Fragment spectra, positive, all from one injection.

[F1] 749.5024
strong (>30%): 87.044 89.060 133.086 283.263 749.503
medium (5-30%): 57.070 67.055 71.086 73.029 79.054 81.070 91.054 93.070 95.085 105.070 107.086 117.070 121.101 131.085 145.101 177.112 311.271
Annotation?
C37H74NaO13+; most likely C37H74O13 as [M+Na]+. No structure assigned. Another ion of the same compound would help confirm this. Observed at 454 s.
Peaks: 57.070 C4H9+ | 67.055 C5H7+ | 71.086 C5H11+ | 73.029 C3H5O2+ | 79.054 C6H7+ | 81.070 C6H9+ | 87.044 C4H7O2+ | 89.060 C4H9O2+ | 91.054 C7H7+ | 93.070 C7H9+ | 95.085 C7H11+ | 105.070 C8H9+ | 107.086 C8H11+ | 117.070 C9H9+ | 121.101 C9H13+ | 131.085 C10H11+ | 145.101 C11H13+ | 177.112 C8H17O4+ | 283.263 C18H35O2+ | 749.503 C37H74NaO13+ (precursor)

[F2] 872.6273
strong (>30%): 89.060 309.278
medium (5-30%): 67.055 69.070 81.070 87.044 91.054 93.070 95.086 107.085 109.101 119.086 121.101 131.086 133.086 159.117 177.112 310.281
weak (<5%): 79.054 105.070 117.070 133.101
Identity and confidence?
C44H90NO15+; most likely C44H86O15 as [M+NH4]+. No structure assigned. Observed at 479 s.
Chance of each structure for C44H86O15 [M+NH4]+: CCCCCCCCC=CCCCCCCCC(=O)OCCOCCOCCOCCOCCOCCOCCOCCOCCOCCOCCOCCOCCO (in silico): 19% | something else: 81%
Peaks: 67.055 C5H7+ | 69.070 C5H9+ | 79.054 C6H7+ | 81.070 C6H9+ | 87.044 C4H7O2+ | 89.060 C4H9O2+ | 91.054 C7H7+ | 93.070 C7H9+ | 95.086 C7H11+ | 105.070 C8H9+ | 107.085 C8H11+ | 109.101 C8H13+ | 117.070 C9H9+ | 119.086 C9H11+ | 121.101 C9H13+ | 131.086 C10H11+ | 159.117 C12H15+ | 177.112 C8H17O4+ | 309.278 C20H37O2+

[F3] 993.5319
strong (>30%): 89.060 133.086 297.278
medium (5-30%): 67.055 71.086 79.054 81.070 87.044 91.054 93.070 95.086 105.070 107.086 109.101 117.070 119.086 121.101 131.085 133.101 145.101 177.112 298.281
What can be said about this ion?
Low-mass fragments fit 145.101 C11H13+, 131.085 C10H11+, 121.101 C9H13+, 119.086 C9H11+, 117.070 C9H9+, 109.101 C8H13+, 107.086 C8H11+, 105.070 C8H9+, 95.086 C7H11+, 93.070 C7H9+, 91.054 C7H7+, 89.060 C4H9O2+, 87.044 C4H7O2+, 81.070 C6H9+, 79.054 C6H7+, 71.086 C5H11+, 67.055 C5H7+. Often a marker: 89.060 (polyethylene glycol unit); isomers are possible. Observed at 484 s.

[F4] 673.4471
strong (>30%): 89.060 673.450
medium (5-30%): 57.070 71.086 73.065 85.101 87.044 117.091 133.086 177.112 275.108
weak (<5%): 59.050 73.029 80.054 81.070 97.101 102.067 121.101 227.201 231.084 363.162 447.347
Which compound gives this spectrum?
Ion formula probably C34H66NaO11+. This scan alone may not settle the call. Observed at 511 s.
Chance of each structure for C34H66O11 [M+Na]+: CCCCCCCCCCCCCCCCCC(=O)OCCOCCOCCOCCOCCOCCOCCOCC(=O)O: 21% | something else: 79%
Peaks: 57.070 C4H9+ | 59.050 C3H7O+ | 71.086 C5H11+ | 73.029 C3H5O2+ | 73.065 C4H9O+ | 81.070 C6H9+ | 85.101 C6H13+ | 87.044 C4H7O2+ | 89.060 C4H9O2+ | 117.091 C6H13O2+ | 177.112 C8H17O4+ | 227.201 C14H27O2+ | 231.084 C8H16NaO6+ | 363.162 C14H28NaO9+ | 673.450 C34H66NaO11+ (precursor)

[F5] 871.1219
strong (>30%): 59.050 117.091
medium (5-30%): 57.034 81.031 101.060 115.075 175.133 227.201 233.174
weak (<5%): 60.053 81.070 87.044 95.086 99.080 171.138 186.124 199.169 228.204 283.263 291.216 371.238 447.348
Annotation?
Low-mass fragments fit 117.091 C6H13O2+, 115.075 C6H11O2+, 101.060 C5H9O2+, 59.050 C3H7O+, 57.034 C3H5O+. Observed at 556 s.

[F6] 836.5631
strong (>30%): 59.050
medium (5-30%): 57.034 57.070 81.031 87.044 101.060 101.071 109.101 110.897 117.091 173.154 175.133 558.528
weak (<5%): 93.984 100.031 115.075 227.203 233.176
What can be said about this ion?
Low-mass fragments fit 173.154 C10H21O2+, 117.091 C6H13O2+, 109.101 C8H13+, 101.071 C4H9N2O+, 101.060 C5H9O2+, 87.044 C4H7O2+, 59.050 C3H7O+, 57.034 C3H5O+. Observed at 560 s.

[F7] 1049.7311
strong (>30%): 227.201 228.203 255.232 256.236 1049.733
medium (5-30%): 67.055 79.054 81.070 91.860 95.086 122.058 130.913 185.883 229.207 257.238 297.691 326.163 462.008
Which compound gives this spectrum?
Low-mass fragments fit 95.086 C7H11+, 81.070 C6H9+, 79.054 C6H7+, 67.055 C5H7+. Observed at 568 s.

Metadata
Organism: Homo sapiens
MS platform: Q Exactive
Study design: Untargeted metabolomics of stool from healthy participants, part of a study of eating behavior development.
Method: C18 RP-UHPLC, Q Exactive, positive mode
Material: stool
Clinical group: healthy
Extract: ethanol-water (9:1)
Dataset: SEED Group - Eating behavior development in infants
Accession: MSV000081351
